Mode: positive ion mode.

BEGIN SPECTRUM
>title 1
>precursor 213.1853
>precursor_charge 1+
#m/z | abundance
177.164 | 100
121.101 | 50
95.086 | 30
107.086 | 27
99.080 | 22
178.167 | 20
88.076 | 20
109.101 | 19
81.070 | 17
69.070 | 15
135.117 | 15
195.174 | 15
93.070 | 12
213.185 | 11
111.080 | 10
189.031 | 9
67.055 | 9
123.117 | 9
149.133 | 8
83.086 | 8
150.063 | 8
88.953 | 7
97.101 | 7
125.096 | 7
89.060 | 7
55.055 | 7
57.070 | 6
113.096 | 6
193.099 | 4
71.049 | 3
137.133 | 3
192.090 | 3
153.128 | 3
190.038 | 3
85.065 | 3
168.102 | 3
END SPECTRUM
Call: Likely formula C13H24O2 ([M+H]+, ion C13H25O2+). Confidence 0.87. Retention time: 192 s.
Assigned peaks: 55.055: C4H7+; 57.070: C4H9+; 67.055: C5H7+; 69.070: C5H9+; 81.070: C6H9+; 83.086: C6H11+; 93.070: C7H9+; 95.086: C7H11+; 97.101: C7H13+; 99.080: C6H11O+; 107.086: C8H11+; 109.101: C8H13+; 111.080: C7H11O+; 113.096: C7H13O+; 123.117: C9H15+; 125.096: C8H13O+; 135.117: C10H15+; 149.133: C11H17+; 177.164: C13H21+; 195.174: C13H23O+; 213.185: C13H25O2+ precursor

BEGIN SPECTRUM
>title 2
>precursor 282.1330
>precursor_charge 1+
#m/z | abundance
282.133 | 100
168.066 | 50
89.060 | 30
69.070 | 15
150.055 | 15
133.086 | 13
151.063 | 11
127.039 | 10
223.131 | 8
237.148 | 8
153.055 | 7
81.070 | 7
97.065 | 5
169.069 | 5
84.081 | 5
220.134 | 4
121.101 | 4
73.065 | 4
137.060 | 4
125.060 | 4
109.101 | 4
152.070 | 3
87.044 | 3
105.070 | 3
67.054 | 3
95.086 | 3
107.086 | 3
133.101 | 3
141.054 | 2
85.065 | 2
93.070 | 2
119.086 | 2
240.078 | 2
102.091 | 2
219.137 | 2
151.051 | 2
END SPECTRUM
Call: Best ion formula, uncertain: C14H20NO5+. Confidence 0.55. Retention time: 193 s.
Assigned peaks: 67.054: C5H7+; 69.070: C5H9+; 73.065: C4H9O+; 81.070: C6H9+; 84.081: C5H10N+; 87.044: C4H7O2+; 89.060: C4H9O2+; 95.086: C7H11+; 97.065: C6H9O+; 105.070: C8H9+; 107.086: C8H11+; 109.101: C8H13+; 121.101: C9H13+; 125.060: C7H9O2+; 127.039: C6H7O3+; 133.086: C6H13O3+; 133.101: C10H13+; 137.060: C8H9O2+; 150.055: C8H8NO2+; 151.063: C8H9NO2+•; 152.070: C8H10NO2+; 153.055: C8H9O3+; 168.066: C8H10NO3+; 220.134: C13H18NO2+; 282.133: C14H20NO5+ precursor

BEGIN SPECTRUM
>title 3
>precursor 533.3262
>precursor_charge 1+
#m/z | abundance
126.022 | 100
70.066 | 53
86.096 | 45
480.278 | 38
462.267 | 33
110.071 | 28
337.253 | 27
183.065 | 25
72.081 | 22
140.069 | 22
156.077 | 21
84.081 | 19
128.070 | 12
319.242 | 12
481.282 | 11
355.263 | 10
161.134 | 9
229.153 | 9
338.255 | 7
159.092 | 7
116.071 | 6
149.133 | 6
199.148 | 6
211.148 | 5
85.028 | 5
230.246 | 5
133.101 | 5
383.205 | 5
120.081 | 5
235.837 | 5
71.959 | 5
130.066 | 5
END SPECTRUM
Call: [M+NH4]+ of C26H45NO7S; a weak lead is taurohyocholic acid, CC(CCC(=O)NCCS(=O)(=O)O)C1CCC2C3C(O)C(O)C4CC(O)CCC4(C)C3CCC12C or something close to it. Confidence 0.64. Retention time: 191 s.
Assigned peaks: 70.066: C4H8N+; 72.081: C4H10N+; 84.081: C5H10N+; 85.028: C4H5O2+; 86.096: C5H12N+; 116.071: C5H10NO2+; 120.081: C8H10N+; 126.022: C2H8NO3S+; 128.070: C6H10NO2+; 130.066: C9H8N+; 133.101: C10H13+; 149.133: C11H17+; 159.092: C10H11N2+; 161.134: C12H17+; 183.065: C9H11O4+; 199.148: C15H19+; 211.148: C16H19+; 355.263: C24H35O2+; 383.205: C20H31O7+; 462.267: C26H40NO4S+; 480.278: C26H42NO5S+
Candidates for C26H45NO7S [M+NH4]+, with the chance of each: taurohyocholic acid, CC(CCC(=O)NCCS(=O)(=O)O)C1CCC2C3C(O)C(O)C4CC(O)CCC4(C)C3CCC12C, p=18%; CC(CCC(=O)NCCS(=O)(=O)O)C1CCC2C3(O)CCC4CC(O)CCC4(C)C3CC(O)C12C, p=9%; none of these, p=73%

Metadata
Source: Mus musculus
Acquired on: QExactive
Study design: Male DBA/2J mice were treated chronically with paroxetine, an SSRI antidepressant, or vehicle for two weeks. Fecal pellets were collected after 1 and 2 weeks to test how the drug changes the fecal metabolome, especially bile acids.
Preparation in this study: Fecal pellets dried, homogenized, extracted with 50% methanol, resuspended in 50:50 methanol/water. UHPLC Kinetex C18 with water/acetonitrile 0.1% formic acid gradient, Q Exactive, positive mode, data-dependent MS2.
Material: feces
Time: 1 week
Strain: DBA/2J
Dataset: Mouse Paroxetine administration
Tags: fecal metabolome, paroxetine, mouse
